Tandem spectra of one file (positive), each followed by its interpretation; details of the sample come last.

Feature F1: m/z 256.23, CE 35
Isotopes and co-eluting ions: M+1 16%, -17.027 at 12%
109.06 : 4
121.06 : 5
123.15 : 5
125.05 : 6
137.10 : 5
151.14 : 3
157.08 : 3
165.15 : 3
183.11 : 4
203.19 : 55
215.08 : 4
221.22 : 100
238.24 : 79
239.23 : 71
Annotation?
Best ion formula, uncertain: C15H30NO2+. RT 2451 s.

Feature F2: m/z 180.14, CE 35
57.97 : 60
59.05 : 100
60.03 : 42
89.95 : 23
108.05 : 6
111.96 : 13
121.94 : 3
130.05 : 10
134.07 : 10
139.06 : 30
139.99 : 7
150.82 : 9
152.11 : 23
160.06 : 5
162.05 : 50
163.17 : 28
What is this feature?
Likely multiply charged ion. Another ion of the same compound would help confirm this. Confidence 0.90. RT 988 s.

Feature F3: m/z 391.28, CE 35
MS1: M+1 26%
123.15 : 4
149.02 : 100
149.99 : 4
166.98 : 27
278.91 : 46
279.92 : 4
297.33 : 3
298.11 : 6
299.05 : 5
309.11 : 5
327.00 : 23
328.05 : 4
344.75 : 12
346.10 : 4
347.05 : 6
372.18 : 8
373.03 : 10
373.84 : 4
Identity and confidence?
Best ion formula, uncertain: C24H39O4+. RT 1768 s.

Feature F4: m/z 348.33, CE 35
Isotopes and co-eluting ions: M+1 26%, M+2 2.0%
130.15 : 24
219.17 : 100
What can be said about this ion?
Best ion formula, uncertain: C23H42NO+. Confidence 0.65. RT 2187 s.
Possible structures for C23H41NO [M+H]+ (probability): 2,6-ditert-butyl-4-[(octylamino)methyl]phenol, CCCCCCCCNCc1cc(C(C)(C)C)c(O)c(C(C)(C)C)c1 (0.16); 2,6-ditert-butyl-4-[(2-ethylhexylamino)methyl]phenol, CCCCC(CC)CNCc1cc(C(C)(C)C)c(O)c(C(C)(C)C)c1 (0.03); none of these (0.81)

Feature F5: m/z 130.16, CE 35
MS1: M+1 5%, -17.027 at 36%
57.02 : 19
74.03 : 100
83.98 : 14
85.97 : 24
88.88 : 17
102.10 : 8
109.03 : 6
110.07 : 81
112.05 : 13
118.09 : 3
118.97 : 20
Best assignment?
Best ion formula, uncertain: C8H20N+. RT 1046 s.

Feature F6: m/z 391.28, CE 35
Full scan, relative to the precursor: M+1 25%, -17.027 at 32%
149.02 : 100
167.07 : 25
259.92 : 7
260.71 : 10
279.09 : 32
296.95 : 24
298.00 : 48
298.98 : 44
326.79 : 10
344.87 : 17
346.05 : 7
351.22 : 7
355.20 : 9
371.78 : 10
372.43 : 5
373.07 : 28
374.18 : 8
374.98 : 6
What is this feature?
Best ion formula, uncertain: C24H39O4+. RT 2369 s.

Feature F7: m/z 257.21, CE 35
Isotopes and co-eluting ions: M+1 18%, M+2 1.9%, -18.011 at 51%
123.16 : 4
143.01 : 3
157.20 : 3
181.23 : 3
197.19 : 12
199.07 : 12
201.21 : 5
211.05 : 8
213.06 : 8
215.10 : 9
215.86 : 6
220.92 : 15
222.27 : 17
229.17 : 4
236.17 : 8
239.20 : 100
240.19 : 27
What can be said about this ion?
Best ion formula, uncertain: C15H29O3+. Confidence 0.50. RT 2462 s.

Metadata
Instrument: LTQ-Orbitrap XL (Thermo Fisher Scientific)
Sample metadata: blank or medium control
Project: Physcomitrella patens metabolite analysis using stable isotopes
